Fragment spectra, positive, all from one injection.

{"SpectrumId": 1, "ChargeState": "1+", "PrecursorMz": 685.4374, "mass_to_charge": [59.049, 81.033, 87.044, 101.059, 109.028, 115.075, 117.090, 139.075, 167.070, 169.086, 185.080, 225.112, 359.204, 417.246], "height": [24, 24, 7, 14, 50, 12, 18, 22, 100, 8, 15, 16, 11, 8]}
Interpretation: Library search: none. Formula candidates: C33H65O14+ 0.74. If right, neutral C33H64O14, [M+H]+. Assuming C33H65O14+: main product ions: 359.204 C18H31O7+, 225.112 C12H17O4+, 185.080 C9H13O4+, 169.086 C9H13O3+, 167.070 C9H11O3+, 139.075 C8H11O2+, 117.090 C6H13O2+, 115.075 C6H11O2+, 109.028 C6H5O2+, 101.059 C5H9O2+, 87.044 C4H7O2+, 81.033 C5H5O+, 59.049 C3H7O+. Retention 7.3 min.

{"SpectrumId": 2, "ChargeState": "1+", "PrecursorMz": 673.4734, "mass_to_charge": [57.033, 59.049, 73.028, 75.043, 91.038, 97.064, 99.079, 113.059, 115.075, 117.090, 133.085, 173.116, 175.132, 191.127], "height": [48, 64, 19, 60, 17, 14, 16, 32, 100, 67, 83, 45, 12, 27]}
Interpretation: C33H69O13+; most likely C33H68O13 as [M+H]+. No structure assigned. Retention 7.5 min.
Ranked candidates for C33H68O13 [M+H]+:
  CC(COCC(C)OC(C)COCC(C)OC(C)CO)OCC(O)COCC(C)OCC(C)OC(C)COCC(C)OC(C)CO, p=0.18
  CC(O)COC(C)COC(C)COC(C)COC(C)COC(C)COC(C)COC(C)COC(C)COC(C)COCC(O)CO (in silico), p=0.04
  CC(CO)OCC(C)OCC(C)OCC(C)OCC(C)OCC(C)OCC(C)OCC(C)OCC(C)OCC(C)OCC(O)CO (in silico), p=0.04
  not listed, p=0.74
Peak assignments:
  m/z 191.127 C9H19O4+
  m/z 175.132 C9H19O3+
  m/z 173.116 C9H17O3+
  m/z 117.090 C6H13O2+
  m/z 115.075 C6H11O2+
  m/z 113.059 C6H9O2+
  m/z 99.079 C6H11O+
  m/z 97.064 C6H9O+
  m/z 91.038 C3H7O3+
  m/z 75.043 C3H7O2+
  m/z 73.028 C3H5O2+
  m/z 59.049 C3H7O+
  m/z 57.033 C3H5O+

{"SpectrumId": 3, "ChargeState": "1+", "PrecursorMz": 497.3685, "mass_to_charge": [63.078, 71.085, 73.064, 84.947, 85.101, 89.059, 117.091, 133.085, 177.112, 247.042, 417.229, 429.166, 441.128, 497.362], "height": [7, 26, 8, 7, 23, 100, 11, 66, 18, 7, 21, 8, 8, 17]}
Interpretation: Ion formula probably C25H53O9+. This ion alone may not settle the call. Retention 9.1 min.
Peak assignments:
  m/z 497.362 C25H53O9+ (precursor)
  m/z 177.112 C8H17O4+
  m/z 117.091 C6H13O2+
  m/z 89.059 C4H9O2+
  m/z 85.101 C6H13+
  m/z 73.064 C4H9O+
  m/z 71.085 C5H11+

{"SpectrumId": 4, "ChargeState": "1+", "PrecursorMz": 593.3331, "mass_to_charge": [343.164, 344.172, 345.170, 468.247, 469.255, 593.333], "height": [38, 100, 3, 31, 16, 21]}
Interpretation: C33H45N4O6+; most likely C33H44N4O6 as [M+H]+. No structure assigned. Retention 6.3 min.
Ranked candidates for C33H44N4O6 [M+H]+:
  CCC1=C(C)C(Cc2[nH]c(C=C3N=C(CC4NC(=O)C(C)C4CC)C(C)=C3CCC(=O)O)c(CCC(=O)O)c2C)NC1=O (in silico), p=0.16
  not listed, p=0.84
Peak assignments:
  m/z 593.333 C33H45N4O6+ (precursor)
  m/z 468.247 C26H34N3O5+
  m/z 344.172 C19H24N2O4+•
  m/z 343.164 C19H23N2O4+

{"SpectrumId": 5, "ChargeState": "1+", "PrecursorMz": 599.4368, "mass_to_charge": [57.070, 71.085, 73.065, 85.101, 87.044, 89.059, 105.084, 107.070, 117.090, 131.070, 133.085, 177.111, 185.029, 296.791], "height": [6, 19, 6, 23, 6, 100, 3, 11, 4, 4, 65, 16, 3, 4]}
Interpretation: Tentatively CCCCCCCCCCOCCOCCOCCOCCOCCOCCOCCOCCOCCOCCO or a related isomer (C30H62O11, [M+H]+). Retention 9.4 min.
Ranked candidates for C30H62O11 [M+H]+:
  CCCCCCCCCCOCCOCCOCCOCCOCCOCCOCCOCCOCCOCCO, p=0.60
  CCCCCCC(CCC)OCCOCCOCCOCCOCCOCCOCCOCCOCCOCCO, p=0.03
  not listed, p=0.37
Peak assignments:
  m/z 177.111 C8H17O4+
  m/z 107.070 C4H11O3+
  m/z 89.059 C4H9O2+
  m/z 87.044 C4H7O2+
  m/z 85.101 C6H13+
  m/z 73.065 C4H9O+
  m/z 71.085 C5H11+
  m/z 57.070 C4H9+

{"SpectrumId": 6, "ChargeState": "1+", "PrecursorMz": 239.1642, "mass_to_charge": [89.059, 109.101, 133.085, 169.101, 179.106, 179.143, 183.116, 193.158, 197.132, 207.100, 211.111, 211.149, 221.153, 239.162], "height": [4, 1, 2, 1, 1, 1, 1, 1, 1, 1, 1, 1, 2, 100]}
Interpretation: C14H23O3+; most likely C14H22O3 as [M+H]+. No structure assigned. Retention 9.1 min.
Peak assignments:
  m/z 239.162 C14H23O3+ (precursor)
  m/z 221.153 C14H21O2+ (loss of H2O)
  m/z 193.158 C13H21O+ (loss of CH2O2)
  m/z 179.143 C12H19O+ (loss of C2H4O2)
  m/z 179.106 C11H15O2+ (loss of C3H8O)
  m/z 169.101 C13H13+ (loss of CH10O3)
  m/z 109.101 C8H13+

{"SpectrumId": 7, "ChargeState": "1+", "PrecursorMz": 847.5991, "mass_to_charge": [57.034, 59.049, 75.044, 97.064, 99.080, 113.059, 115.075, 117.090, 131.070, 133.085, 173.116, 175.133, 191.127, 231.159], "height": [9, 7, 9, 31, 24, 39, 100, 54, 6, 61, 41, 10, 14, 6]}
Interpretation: Ion formula probably C42H87O16+. This ion alone may not settle the call. Retention 8.9 min.
Peak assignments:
  m/z 191.127 C9H19O4+
  m/z 173.116 C9H17O3+
  m/z 131.070 C6H11O3+
  m/z 117.090 C6H13O2+
  m/z 115.075 C6H11O2+
  m/z 113.059 C6H9O2+
  m/z 99.080 C6H11O+
  m/z 97.064 C6H9O+
  m/z 75.044 C3H7O2+
  m/z 59.049 C3H7O+
  m/z 57.034 C3H5O+

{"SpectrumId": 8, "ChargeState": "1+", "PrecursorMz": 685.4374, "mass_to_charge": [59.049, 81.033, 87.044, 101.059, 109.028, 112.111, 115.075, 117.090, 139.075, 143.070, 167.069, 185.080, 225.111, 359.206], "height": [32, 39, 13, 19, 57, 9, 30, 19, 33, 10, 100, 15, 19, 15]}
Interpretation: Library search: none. Formula candidates: C33H65O14+ 0.72; C34H61N4O10+ 0.10. If right, neutral C33H64O14, [M+H]+. Assuming C33H65O14+: peaks explained: 225.111 C12H17O4+, 185.080 C9H13O4+, 167.069 C9H11O3+, 143.070 C7H11O3+, 139.075 C8H11O2+, 117.090 C6H13O2+, 115.075 C6H11O2+, 109.028 C6H5O2+, 101.059 C5H9O2+, 87.044 C4H7O2+, 81.033 C5H5O+, 59.049 C3H7O+. Retention 8.2 min.

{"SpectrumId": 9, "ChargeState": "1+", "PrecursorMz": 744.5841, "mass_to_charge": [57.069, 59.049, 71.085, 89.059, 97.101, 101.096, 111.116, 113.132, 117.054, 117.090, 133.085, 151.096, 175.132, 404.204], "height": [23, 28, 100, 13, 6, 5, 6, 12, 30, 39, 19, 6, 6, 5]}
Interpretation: Ion formula probably C38H82NO12+. Retention 10.8 min.
Peak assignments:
  m/z 175.132 C9H19O3+
  m/z 151.096 C6H15O4+
  m/z 117.090 C6H13O2+
  m/z 117.054 C5H9O3+
  m/z 113.132 C8H17+
  m/z 111.116 C8H15+
  m/z 101.096 C6H13O+
  m/z 97.101 C7H13+
  m/z 89.059 C4H9O2+
  m/z 71.085 C5H11+
  m/z 59.049 C3H7O+
  m/z 57.069 C4H9+

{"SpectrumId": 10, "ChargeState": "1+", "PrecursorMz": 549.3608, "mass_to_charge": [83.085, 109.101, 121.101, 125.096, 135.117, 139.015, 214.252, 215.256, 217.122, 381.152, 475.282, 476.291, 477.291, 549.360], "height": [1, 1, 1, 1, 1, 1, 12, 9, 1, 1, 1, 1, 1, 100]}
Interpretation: The ion is C26H54NaO10+. This ion alone may not settle the call. Retention 8.7 min.

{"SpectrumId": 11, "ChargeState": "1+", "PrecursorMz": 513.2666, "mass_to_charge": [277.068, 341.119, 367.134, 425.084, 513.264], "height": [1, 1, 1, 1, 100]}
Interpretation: The ion is C24H42NaO10+. This ion alone may not settle the call. Retention 6.2 min.

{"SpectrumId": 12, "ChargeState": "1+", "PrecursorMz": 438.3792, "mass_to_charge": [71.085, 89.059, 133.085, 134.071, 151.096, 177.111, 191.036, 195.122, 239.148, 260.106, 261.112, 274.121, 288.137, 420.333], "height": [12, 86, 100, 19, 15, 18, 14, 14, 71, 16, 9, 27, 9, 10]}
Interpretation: C23H52NO6+; most likely C23H48O6 as [M+NH4]+. No structure assigned. Class: Organooxygen compounds. Retention 11.0 min.
Ranked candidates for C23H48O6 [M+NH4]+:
  2-[2-[2-[2-(2-tridecoxyethoxy)ethoxy]ethoxy]ethoxy]ethanol, CCCCCCCCCCCCCOCCOCCOCCOCCOCCO, p=0.38
  CCCCCCCCC(CCCC)OCCOCCOCCOCCOCCO, p=0.06
  CCCCCCCC(CCCCC)OCCOCCOCCOCCOCCO, p=0.04
  CCCCCCCCCC(CCC)OCCOCCOCCOCCOCCO, p=0.04
  not listed, p=0.48
Peak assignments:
  m/z 239.148 C10H23O6+
  m/z 195.122 C8H19O5+
  m/z 151.096 C6H15O4+
  m/z 71.085 C5H11+

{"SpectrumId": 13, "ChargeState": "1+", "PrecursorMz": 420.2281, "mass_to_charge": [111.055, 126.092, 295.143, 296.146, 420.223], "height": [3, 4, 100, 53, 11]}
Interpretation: Ion formula probably C25H30N3O3+. This scan alone may not settle the call. Retention 6.3 min.
Peak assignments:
  m/z 420.223 C25H30N3O3+ (precursor)
  m/z 295.143 C18H19N2O2+
  m/z 126.092 C7H12NO+

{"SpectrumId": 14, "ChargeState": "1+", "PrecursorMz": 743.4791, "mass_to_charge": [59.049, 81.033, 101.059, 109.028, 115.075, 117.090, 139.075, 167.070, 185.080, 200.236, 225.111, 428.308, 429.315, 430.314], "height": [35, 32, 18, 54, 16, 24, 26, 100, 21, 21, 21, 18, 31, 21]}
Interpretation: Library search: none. Formula: undetermined. Low-mass fragments fit 139.075 C8H11O2+, 117.090 C6H13O2+, 115.075 C6H11O2+, 109.028 C6H5O2+, 101.059 C5H9O2+, 81.033 C5H5O+, 59.049 C3H7O+. Retention 8.5 min.

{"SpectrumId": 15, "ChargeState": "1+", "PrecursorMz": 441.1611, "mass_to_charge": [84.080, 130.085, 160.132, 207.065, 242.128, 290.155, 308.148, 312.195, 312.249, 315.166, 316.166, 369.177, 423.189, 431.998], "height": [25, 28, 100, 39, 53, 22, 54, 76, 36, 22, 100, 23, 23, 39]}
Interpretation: C22H24ClN6O2+; most likely C22H23ClN6O2 as [M+H]+. No structure assigned. The selected precursor is its M+2 isotope peak. Retention 6.1 min.

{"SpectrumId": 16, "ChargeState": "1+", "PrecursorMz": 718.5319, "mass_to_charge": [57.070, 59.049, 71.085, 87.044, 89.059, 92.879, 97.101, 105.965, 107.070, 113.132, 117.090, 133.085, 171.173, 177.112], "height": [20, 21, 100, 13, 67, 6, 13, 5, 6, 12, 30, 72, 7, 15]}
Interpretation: Ion formula probably C35H76NO13+. Retention 9.7 min.
Ranked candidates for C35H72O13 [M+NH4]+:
  CCCCCCCCOCC(C)OCC(C)OCC(C)OCCOCCOCCOCCOCCOCCOCCOCCOCCO (in silico), p=0.21
  not listed, p=0.79
Peak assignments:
  m/z 171.173 C11H23O+
  m/z 117.090 C6H13O2+
  m/z 113.132 C8H17+
  m/z 107.070 C4H11O3+
  m/z 97.101 C7H13+
  m/z 89.059 C4H9O2+
  m/z 87.044 C4H7O2+
  m/z 71.085 C5H11+
  m/z 59.049 C3H7O+
  m/z 57.070 C4H9+

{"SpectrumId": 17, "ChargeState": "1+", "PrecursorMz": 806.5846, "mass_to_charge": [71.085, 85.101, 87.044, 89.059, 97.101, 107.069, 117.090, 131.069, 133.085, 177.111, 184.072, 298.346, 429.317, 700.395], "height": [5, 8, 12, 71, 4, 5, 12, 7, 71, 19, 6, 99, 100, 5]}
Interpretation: Ion formula probably C39H84NO15+. This scan alone may not settle the call. Retention 9.6 min.
Peak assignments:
  m/z 298.346 C20H44N+
  m/z 177.111 C8H17O4+
  m/z 131.069 C6H11O3+
  m/z 117.090 C6H13O2+
  m/z 107.069 C4H11O3+
  m/z 97.101 C7H13+
  m/z 89.059 C4H9O2+
  m/z 87.044 C4H7O2+
  m/z 85.101 C6H13+
  m/z 71.085 C5H11+

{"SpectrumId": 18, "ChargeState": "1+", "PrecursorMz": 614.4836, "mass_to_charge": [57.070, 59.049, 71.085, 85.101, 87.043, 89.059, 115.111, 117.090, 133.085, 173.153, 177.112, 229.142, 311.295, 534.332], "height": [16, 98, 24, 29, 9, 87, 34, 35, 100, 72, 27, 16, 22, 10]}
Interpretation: Tentatively CCCCCCCCCCCCCOCCOCCOCCOCCOCCOCCOCCOCCOCCO or a related isomer (C31H64O10, [M+NH4]+). Retention 10.1 min.
Ranked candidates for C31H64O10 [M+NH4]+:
  CCCCCCCCCCOCC(C)OCC(C)OCC(C)OCCOCCOCCOCCOCCOCCO, p=0.06
  CCCCCCCCCCCCCOCCOCCOCCOCCOCCOCCOCCOCCOCCO, p=0.05
  not listed, p=0.89
Peak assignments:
  m/z 229.142 C12H21O4+
  m/z 177.112 C8H17O4+
  m/z 173.153 C10H21O2+
  m/z 117.090 C6H13O2+
  m/z 115.111 C7H15O+
  m/z 89.059 C4H9O2+
  m/z 87.043 C4H7O2+
  m/z 85.101 C6H13+
  m/z 71.085 C5H11+
  m/z 59.049 C3H7O+
  m/z 57.070 C4H9+

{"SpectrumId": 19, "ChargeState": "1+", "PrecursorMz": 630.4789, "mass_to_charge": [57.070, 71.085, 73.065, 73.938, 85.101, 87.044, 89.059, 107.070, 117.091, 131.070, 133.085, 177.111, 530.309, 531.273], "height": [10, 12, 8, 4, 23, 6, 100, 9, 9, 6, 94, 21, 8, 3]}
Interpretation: Tentatively CCCCCCCCCCCOCCOCCOCCOCCOCCOCCOCCOCCOCCOCCO or a related isomer (C31H64O11, [M+NH4]+). Retention 9.8 min.
Ranked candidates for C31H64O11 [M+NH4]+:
  CCCCCCCCCCCOCCOCCOCCOCCOCCOCCOCCOCCOCCOCCO, p=0.58
  not listed, p=0.42
Peak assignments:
  m/z 177.111 C8H17O4+
  m/z 131.070 C6H11O3+
  m/z 117.091 C6H13O2+
  m/z 107.070 C4H11O3+
  m/z 89.059 C4H9O2+
  m/z 87.044 C4H7O2+
  m/z 85.101 C6H13+
  m/z 73.065 C4H9O+
  m/z 71.085 C5H11+
  m/z 57.070 C4H9+

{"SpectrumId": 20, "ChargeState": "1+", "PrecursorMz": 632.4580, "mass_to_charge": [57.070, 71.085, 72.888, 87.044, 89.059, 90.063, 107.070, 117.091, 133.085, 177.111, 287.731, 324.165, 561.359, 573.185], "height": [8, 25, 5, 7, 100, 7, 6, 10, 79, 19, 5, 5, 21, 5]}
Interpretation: Tentatively CCCCCCCCOCCOCCOCCOCCOCCOCCOCCOCCOCCOCCOCCO or a related isomer (C30H62O12, [M+NH4]+). Retention 8.7 min.
Ranked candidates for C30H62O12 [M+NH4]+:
  CCCCCCCCOCCOCCOCCOCCOCCOCCOCCOCCOCCOCCOCCO, p=0.43
  not listed, p=0.57
Peak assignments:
  m/z 324.165 C13H26NO8+
  m/z 177.111 C8H17O4+
  m/z 117.091 C6H13O2+
  m/z 107.070 C4H11O3+
  m/z 89.059 C4H9O2+
  m/z 87.044 C4H7O2+
  m/z 71.085 C5H11+
  m/z 57.070 C4H9+

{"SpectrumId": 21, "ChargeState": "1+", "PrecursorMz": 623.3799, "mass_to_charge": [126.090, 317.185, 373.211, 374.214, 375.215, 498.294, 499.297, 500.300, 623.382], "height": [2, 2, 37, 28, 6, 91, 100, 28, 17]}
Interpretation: Ion formula probably C35H51N4O6+. Retention 7.9 min.
Peak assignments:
  m/z 623.382 C35H51N4O6+ (precursor)
  m/z 498.294 C28H40N3O5+
  m/z 374.214 C16H30N4O6+•
  m/z 373.211 C21H29N2O4+

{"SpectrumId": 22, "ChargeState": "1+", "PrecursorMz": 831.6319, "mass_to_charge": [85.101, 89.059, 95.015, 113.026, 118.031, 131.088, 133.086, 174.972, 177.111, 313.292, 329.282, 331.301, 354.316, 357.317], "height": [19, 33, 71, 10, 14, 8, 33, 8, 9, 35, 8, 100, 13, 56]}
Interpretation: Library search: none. Formula: undetermined. Low-mass fragments fit 89.059 C4H9O2+, 85.101 C6H13+. Retention 10.8 min.

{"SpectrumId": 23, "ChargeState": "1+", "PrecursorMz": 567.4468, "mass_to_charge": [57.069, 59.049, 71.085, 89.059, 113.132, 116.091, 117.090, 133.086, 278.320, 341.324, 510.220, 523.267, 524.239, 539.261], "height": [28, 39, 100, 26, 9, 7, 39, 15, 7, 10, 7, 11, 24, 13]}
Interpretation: C30H63O9+; most likely C30H62O9 as [M+H]+. No structure assigned. Retention 10.5 min.
Ranked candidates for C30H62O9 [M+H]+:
  CCCCCCCCCCCCOCC(C)OCC(C)OCCOCCOCCOCCOCCOCCO, p=0.09
  CCCCCCCCCCCCCCOCCOCCOCCOCCOCCOCCOCCOCCO, p=0.05
  CCCCCCCCOCC(C)OCC(C)OCC(C)OCC(C)OCC(C)OCC(C)OCCOCCO (in silico), p=0.03
  not listed, p=0.83
Peak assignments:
  m/z 117.090 C6H13O2+
  m/z 113.132 C8H17+
  m/z 89.059 C4H9O2+
  m/z 71.085 C5H11+
  m/z 59.049 C3H7O+
  m/z 57.069 C4H9+

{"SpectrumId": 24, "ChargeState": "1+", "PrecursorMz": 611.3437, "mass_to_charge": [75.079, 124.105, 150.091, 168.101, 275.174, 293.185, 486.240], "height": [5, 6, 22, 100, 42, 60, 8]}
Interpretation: C33H47N4O7+; most likely C33H46N4O7 as [M+H]+. No structure assigned. This scan alone may not settle the call. Retention 6.8 min.
Peak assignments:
  m/z 293.185 C16H25N2O3+
  m/z 275.174 C16H23N2O2+
  m/z 168.101 C9H14NO2+
  m/z 150.091 C9H12NO+

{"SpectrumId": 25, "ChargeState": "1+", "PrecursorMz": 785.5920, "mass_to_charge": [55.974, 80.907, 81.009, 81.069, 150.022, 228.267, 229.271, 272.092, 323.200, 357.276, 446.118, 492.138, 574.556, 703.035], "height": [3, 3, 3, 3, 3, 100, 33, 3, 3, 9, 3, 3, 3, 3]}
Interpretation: The ion is C48H81O8+. This scan alone may not settle the call. Some main peaks are unassigned, so the spectrum may be mixed. Retention 8.9 min.

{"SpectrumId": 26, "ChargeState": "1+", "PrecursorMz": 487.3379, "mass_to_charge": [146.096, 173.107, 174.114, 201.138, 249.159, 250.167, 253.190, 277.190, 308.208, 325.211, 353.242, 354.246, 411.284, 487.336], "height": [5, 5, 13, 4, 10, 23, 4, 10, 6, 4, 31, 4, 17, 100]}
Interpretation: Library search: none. Formula candidates: C25H47N2O7+ 0.61. If right, neutral C25H46N2O7, [M+H]+. Assuming C25H47N2O7+: peaks explained: 411.284 C22H39N2O5+, 353.242 C19H33N2O4+, 325.211 C17H29N2O4+, 253.190 C14H25N2O2+, 249.159 C14H21N2O2+, 201.138 C13H17N2+, 173.107 C11H13N2+, 146.096 C10H12N+. Retention 6.2 min.

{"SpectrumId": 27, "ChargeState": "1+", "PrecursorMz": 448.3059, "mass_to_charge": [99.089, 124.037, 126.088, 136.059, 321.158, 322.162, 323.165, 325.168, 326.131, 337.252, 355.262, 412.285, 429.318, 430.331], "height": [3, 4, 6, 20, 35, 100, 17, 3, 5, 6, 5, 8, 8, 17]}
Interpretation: Ion formula probably C26H42NO5+. Retention 6.8 min.

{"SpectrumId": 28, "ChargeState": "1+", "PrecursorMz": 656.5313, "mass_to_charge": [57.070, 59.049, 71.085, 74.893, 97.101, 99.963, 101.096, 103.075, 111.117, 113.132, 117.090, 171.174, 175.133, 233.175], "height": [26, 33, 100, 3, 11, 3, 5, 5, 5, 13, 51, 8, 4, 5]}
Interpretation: C34H74NO10+; most likely C34H70O10 as [M+NH4]+. No structure assigned. Retention 10.9 min.
Peak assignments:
  m/z 175.133 C9H19O3+
  m/z 171.174 C11H23O+
  m/z 117.090 C6H13O2+
  m/z 113.132 C8H17+
  m/z 111.117 C8H15+
  m/z 103.075 C5H11O2+
  m/z 101.096 C6H13O+
  m/z 97.101 C7H13+
  m/z 71.085 C5H11+
  m/z 59.049 C3H7O+
  m/z 57.070 C4H9+

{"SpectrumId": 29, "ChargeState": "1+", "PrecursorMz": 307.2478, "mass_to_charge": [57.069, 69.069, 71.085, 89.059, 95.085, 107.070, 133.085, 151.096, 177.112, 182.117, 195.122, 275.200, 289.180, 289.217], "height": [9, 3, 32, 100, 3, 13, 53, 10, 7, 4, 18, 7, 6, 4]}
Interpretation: Likely CCCCCCCCOCCOCCOCCOCCO (C16H34O5, [M+H]+). Retention 8.5 min.
Ranked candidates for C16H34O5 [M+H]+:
  CCCCCCCCOCCOCCOCCOCCO, p=0.81
  not listed, p=0.19
Peak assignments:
  m/z 195.122 C8H19O5+ (piece *OCCOCCOCCOCCO)
  m/z 177.112 C8H17O4+ (piece *CCOCCOCCOCCO)
  m/z 151.096 C6H15O4+ (piece *OCCOCCOCCO)
  m/z 107.070 C4H11O3+ (piece *OCCOCCO)
  m/z 89.059 C4H9O2+ (piece *CCOCCO)
  m/z 71.085 C5H11+ (piece *CCCCC)
  m/z 57.069 C4H9+ (piece *CCCC)

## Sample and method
Source given for the study: environmental samples
MS platform: LTQ Orbitrap Elite
Latitude and longitude as deposited: 32.55 N, 117.08 W
Method: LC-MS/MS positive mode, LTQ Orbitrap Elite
Extract: PPL solid-phase extraction
Material: seawater or river water
Site: Tijuana River
Setting: river water (Tijuana River)
Project: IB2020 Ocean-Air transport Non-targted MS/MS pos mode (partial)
